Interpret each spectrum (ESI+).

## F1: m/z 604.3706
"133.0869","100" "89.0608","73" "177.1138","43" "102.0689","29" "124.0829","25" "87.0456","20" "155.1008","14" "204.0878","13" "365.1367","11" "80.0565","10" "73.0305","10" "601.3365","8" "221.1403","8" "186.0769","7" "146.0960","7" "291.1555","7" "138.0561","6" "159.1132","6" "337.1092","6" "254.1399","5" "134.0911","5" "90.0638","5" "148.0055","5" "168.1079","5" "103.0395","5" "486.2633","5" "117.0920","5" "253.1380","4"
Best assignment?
Fragments with one fitting formula: 89.0608 C4H9O2+, 87.0456 C4H7O2+, 73.0305 C3H5O2+. Commonly read as 89.0608 (polyethylene glycol unit), though other structures fit. Retention 246 s.

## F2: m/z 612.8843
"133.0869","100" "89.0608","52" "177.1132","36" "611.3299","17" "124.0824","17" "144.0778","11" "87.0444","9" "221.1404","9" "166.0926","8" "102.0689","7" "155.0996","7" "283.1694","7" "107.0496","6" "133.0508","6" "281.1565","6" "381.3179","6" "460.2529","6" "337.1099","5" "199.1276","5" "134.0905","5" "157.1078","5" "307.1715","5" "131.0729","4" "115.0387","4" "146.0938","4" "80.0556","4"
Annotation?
Fragments with one fitting formula: 89.0608 C4H9O2+, 87.0444 C4H7O2+. Commonly read as 89.0608 (polyethylene glycol unit), though other structures fit. Retention 246 s.

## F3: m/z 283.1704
"211.0767","100" [C14H11O2+ loss of C5H12] "107.0503","83" [C7H7O+] "197.0595","26" [C13H9O2+ loss of C6H14] "225.0926","20" [C15H13O2+ loss of C4H10] "183.0806","16" [C13H11O+] "207.0837","10" "199.0769","10" [C13H11O2+ loss of C6H12] "212.0808","10" "95.0506","8" [C6H7O+] "193.0680","8" "165.0707","8" [C13H9+] "133.0674","8" [C9H9O+] "179.0855","8" [C14H11+] "159.1166","7" [C12H15+] "105.0701","7" [C8H9+] "155.0843","7" "119.0869","7" [C9H11+] "145.1019","7" [C11H13+] "173.1366","6" "133.0981","6" "181.0654","6" [C13H9O+] "161.0962","6" [C11H13O+] "195.0792","6" "93.0701","6" [C7H9+] "161.1340","5" [C12H17+] "213.0901","5" [C14H13O2+ loss of C5H10] "210.0676","5" "147.0851","5"
What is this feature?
Tentative composition C19H23O2+. Retention 247 s.

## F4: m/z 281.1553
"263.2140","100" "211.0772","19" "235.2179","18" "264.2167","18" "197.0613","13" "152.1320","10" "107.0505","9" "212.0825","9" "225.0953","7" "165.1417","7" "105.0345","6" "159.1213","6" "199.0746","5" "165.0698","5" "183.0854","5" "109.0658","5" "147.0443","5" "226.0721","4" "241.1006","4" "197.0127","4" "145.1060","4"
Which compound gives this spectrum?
The ion is C19H21O2+. This scan alone may not settle the call. Much of the strong signal is not assigned to this ion. Retention 249 s.

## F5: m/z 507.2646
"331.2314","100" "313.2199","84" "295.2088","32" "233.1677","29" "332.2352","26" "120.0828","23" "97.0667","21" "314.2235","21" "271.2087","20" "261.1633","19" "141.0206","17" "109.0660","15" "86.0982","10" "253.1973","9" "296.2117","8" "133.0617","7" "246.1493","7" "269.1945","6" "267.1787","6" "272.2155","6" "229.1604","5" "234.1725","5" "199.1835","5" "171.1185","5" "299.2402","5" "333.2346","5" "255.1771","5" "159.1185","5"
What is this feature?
Neutral losses: C6H8O6 to 331.2314. Fragments with one fitting formula: 86.0982 C5H12N+. Retention 250 s.

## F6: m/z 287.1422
"225.1053","100" [C14H13N2O+ loss of C2H6O2] "269.1316","56" [C16H17N2O2+ loss of H2O] "241.1355","52" [C15H17N2O+ loss of CH2O2] "226.1104","33" "251.1203","30" [C16H15N2O+ loss of 2 H2O] "238.1127","26" "197.1098","25" [C13H13N2+ loss of C3H6O3] "240.1270","19" "213.1407","19" [C14H17N2+ loss of C2H2O3] "211.0895","18" [C13H11N2O+ loss of C3H8O2] "239.1199","17" [C15H15N2O+ loss of CH4O2] "198.1178","12" "196.1129","11" [C14H14N+ loss of C2H5NO3] "211.1240","10" [C14H15N2+ loss of C2H4O3] "270.1351","10" "121.1016","9" [C9H13+] "157.1002","9" [C7H13N2O2+] "224.1091","8" [C15H14NO+ loss of CH5NO2] "254.1086","8" "119.0872","8" [C9H11+] "147.1204","8" "227.1145","7" "183.0945","7" [C12H11N2+] "212.1306","6" "223.1252","6" [C15H15N2+ loss of CH2O2 + H2O] "182.0940","6" "157.0830","6" "81.0699","5" [C6H9+]
Annotation?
Ion C16H19N2O3+, likely [M+H]+ of C16H18N2O3; structure open. Retention 258 s.

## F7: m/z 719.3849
"204.0896","100" [C8H14NO5+] "126.0553","35" [C6H8NO2+] "299.1417","20" "138.0568","13" [C7H8NO2+] "186.0787","12" [C8H12NO4+] "168.0691","10" [C5H14NO3S+] "418.1473","10" "287.1444","9" "160.0432","9" [C6H10NO2S+] "408.1615","9" "205.0871","7" [C12H13O3+] "324.1412","5" "409.1619","5" [C19H25N2O8+] "163.0895","5" "269.1326","5" "133.0931","4" "301.1256","4"
Annotation?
Tentative composition C34H59N2O12S+. Retention 258 s.

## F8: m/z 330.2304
"149.0612","100" [C9H9O2+] "105.0352","22" [C7H5O+] "209.1189","15" "125.0615","7" [C7H9O2+] "150.0640","5"
What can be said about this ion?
Ion C17H32NO5+, likely [M+NH4]+ of C17H28O5; structure open. This scan alone may not settle the call. Retention 261 s.

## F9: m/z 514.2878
"160.0447","100" [C6H10NO2S+] "106.0663","35" [C7H8N+] "333.0937","32" "324.1396","22" "259.0730","19" "114.0387","18" [C5H8NS+] "355.2658","18" "174.0588","17" [C7H12NO2S+] "201.0682","14" "307.1139","13" "173.0728","9" "126.0243","9" [C2H8NO3S+] "191.0846","9" [C15H11+] "213.0694","8" [C17H9+] "460.2563","7" [C26H38NO4S+ loss of 3 H2O] "213.1646","6" [C16H21+] "337.2567","6" "175.0872","6" "462.2744","6" "161.0475","6" "279.1173","6" [C22H15+] "381.1647","5" "147.1180","5" [C11H15+] "189.0717","5" [C15H9+] "334.0981","5" "356.2710","5" "146.0631","5" [C6H12NOS+] "161.1334","5" [C12H17+]
Which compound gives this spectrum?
The ion is C26H44NO7S+. This scan alone may not settle the call. Retention 261 s.
Chance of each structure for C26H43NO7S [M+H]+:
7-oxo-taurodeoxycholate, CC(CCC(=O)NCCS(=O)(=O)O)C1CCC2C3C(=O)CC4CC(O)CCC4(C)C3CC(O)C12C 8%
CC(CCC(=O)NCCS(=O)(=O)O)C1CCC23C4C(CC(O)C12C)C1(C)CCC(O)CC1CC43O 3%
other 89%

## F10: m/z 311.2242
"149.0612","100" [C9H9O2+] "105.0344","40" [C7H5O+] "125.0969","12" [C8H13O+] "135.1172","10" [C10H15+] "149.0970","10" [C10H13O+] "123.0814","10" [C8H11O+] "125.0589","9" [C7H9O2+] "135.0828","8" [C9H11O+] "121.1032","7" [C9H13+] "209.1207","7" [C12H17O3+] "163.1143","7" [C11H15O+] "147.1191","7" [C11H15+] "107.0856","6" [C8H11+] "133.1026","6" [C10H13+] "97.0653","6" [C6H9O+] "127.1124","6" [C8H15O+] "189.1292","6" "131.0883","5" [C10H11+] "105.0712","5" [C8H9+] "157.1025","5" [C12H13+] "109.1022","5" [C8H13+] "95.0859","4" [C7H11+] "145.1019","4" [C11H13+] "165.1294","4" [C11H17O+] "159.1178","4" [C12H15+] "137.0958","4" [C9H13O+] "155.1090","4" [C9H15O2+] "175.1507","4" [C13H19+]
Which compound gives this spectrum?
Tentative composition C18H31O4+. Retention 263 s.

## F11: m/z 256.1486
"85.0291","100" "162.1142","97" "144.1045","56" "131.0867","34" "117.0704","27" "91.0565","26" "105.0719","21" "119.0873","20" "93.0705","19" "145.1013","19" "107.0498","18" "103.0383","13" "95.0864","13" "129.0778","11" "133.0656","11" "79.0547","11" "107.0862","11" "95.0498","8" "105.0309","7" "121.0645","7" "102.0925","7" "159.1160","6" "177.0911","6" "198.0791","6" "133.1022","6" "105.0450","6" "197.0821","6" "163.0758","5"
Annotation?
Fragments with one fitting formula: 103.0383 C4H7O3+. Retention 264 s.

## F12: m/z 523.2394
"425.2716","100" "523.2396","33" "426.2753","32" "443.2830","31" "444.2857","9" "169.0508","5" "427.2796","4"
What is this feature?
Neutral losses: SO3 to 443.2830. Formula candidates: C27H41O6P2+ 0.14. Retention 266 s.

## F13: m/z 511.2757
"395.2979","100" [C24H43O2S+] "253.1965","89" [C19H25+] "157.1024","85" [C12H13+] "133.1022","66" [C10H13+] "351.1644","62" [C19H27O4S+] "159.1185","52" [C12H15+] "145.1021","46" [C11H13+] "211.1493","41" [C16H19+] "239.1815","38" [C18H23+] "255.2115","37" [C19H27+] "147.1178","31" [C11H15+] "396.3003","30" "131.0862","29" [C10H11+] "121.1023","24" [C9H13+] "183.1192","21" [C14H15+] "197.1335","20" [C15H17+] "107.0868","19" [C8H11+] "185.1322","19" [C14H17+] "199.1490","19" [C15H19+] "254.2015","18" "143.0871","18" [C11H11+] "413.3083","17" [C27H41O3+ loss of H2O4S] "213.1649","17" [C16H21+] "173.1334","17" [C13H17+] "171.1178","16" [C13H15+] "225.1651","15" [C17H21+] "95.0867","15" [C7H11+] "155.0868","15" [C12H11+]
What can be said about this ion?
Ion C27H43O7S+, likely [M+H]+ of C27H42O7S; structure open. Retention 269 s.

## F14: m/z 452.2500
"295.2087","100" "251.1817","32" "296.2089","28" [C17H30NOS+] "159.1172","26" [C12H15+] "277.1971","24" [C21H25+] "327.1820","18" [C21H27OS+] "253.1971","17" [C19H25+] "147.1181","17" [C11H15+] "157.1025","17" [C12H13+] "435.2242","17" [C24H35O5S+ loss of NH3] "237.1635","17" [C18H21+] "355.2644","16" [C24H35O2+ loss of H3NO3S] "149.0983","15" [C10H13O+] "163.0766","15" [C10H11O2+] "145.1025","15" [C11H13+] "107.0870","14" [C8H11+] "187.1138","13" [C13H15O+] "197.1341","12" [C15H17+] "105.0332","11" [C7H5O+] "416.2281","11" [C24H34NO3S+ loss of 2 H2O] "122.0283","10" [C3H8NO2S+] "209.1338","10" [C16H17+] "252.1834","10" "253.1583","10" [C18H21O+] "123.0827","10" [C8H11O+] "171.1183","10" [C13H15+] "133.1017","9" [C10H13+] "137.0943","9"
What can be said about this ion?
Ion C24H38NO5S+, likely [M+H]+ of C24H37NO5S; structure open. Retention 269 s.

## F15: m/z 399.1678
"149.0606","100" [C9H9O2+] "105.0349","19" [C7H5O+] "99.0453","11" [C5H7O2+] "150.0645","11" "121.1017","5" [C9H13+] "133.1021","4" [C10H13+]
Annotation?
Ion C19H27O9+, likely [M+H]+ of C19H26O9; structure open. Retention 270 s.
Chance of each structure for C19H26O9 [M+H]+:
O=C(O)CCC(=O)OCCOCCOCCOCCOC(=O)c1ccccc1 (in silico) 20%
other 80%

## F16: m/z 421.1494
"421.1494","100" [precursor] "180.9912","10" "149.0611","8" [C9H9O2+] "152.9949","6" "109.1012","5" "125.0968","5" [C8H13O+] "149.0999","4" "162.9796","4" "105.0346","4" [C7H5O+] "163.0768","4" [C10H11O2+] "107.0880","4" [C8H11+] "121.1009","3" "419.2099","3" "95.0519","3" "173.1211","3" "305.0995","3" [C14H18NaO6+] "219.1796","3" "401.2520","2"
Which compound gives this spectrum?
Tentative composition C19H26NaO9+. This scan alone may not settle the call. Retention 270 s.

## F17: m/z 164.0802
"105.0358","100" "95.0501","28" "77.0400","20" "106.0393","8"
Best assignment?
The ion is C10H11O2+. The selected precursor is its M+1 isotope peak. Retention 272 s.

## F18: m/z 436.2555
"297.2234","100" "279.2119","60" [C21H27+] "315.2333","56" [C21H31O2+] "419.2277","37" [C24H35O4S+ loss of NH3] "161.1344","31" [C12H17+] "159.1187","27" [C12H15+] "298.2281","23" "145.1028","17" [C11H13+] "436.2533","17" [precursor] "253.1985","15" "316.2400","15" "173.1332","15" [C13H17+] "245.1394","14" [C16H21S+] "122.0282","14" [C3H8NO2S+] "231.1249","13" "239.1826","13" "157.0887","13" [C8H13O3+] "280.2174","13" "157.1022","13" [C12H13+] "107.0871","12" [C8H11+] "227.1302","11" [C12H19O4+] "121.1033","11" [C9H13+] "213.1145","11" [C11H17O4+] "223.1487","11" [C17H19+] "147.1189","11" [C11H15+] "133.1008","10" [C10H13+] "185.1341","10" [C14H17+] "111.0817","10" [C7H11O+]
Best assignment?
Ion C24H38NO4S+, likely [M+H]+ of C24H37NO4S; structure open. Retention 275 s.
Chance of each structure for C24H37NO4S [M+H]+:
CC(=O)C1C(SCC(N)C(=O)O)CC2C3CC=C4CC(O)CCC4(C)C3CCC21C 54%
other 46%

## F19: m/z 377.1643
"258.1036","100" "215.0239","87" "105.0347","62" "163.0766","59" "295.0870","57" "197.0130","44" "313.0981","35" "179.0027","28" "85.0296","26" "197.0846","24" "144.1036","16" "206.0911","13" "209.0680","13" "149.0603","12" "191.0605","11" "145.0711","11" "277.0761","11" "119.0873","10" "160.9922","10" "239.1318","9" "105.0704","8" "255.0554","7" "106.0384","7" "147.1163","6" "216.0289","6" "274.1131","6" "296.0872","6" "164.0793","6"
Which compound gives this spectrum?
Fragments with one fitting formula: 85.0296 C4H5O2+. Retention 279 s.

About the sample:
Species: Homo sapiens
Acquired on: maXis
Preparation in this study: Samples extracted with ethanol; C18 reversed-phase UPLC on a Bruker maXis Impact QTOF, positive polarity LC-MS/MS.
Method: C18 RP-UPLC maXis Impact positive mode
Clinical group: healthy late preterm infant
Material: feces
Keywords: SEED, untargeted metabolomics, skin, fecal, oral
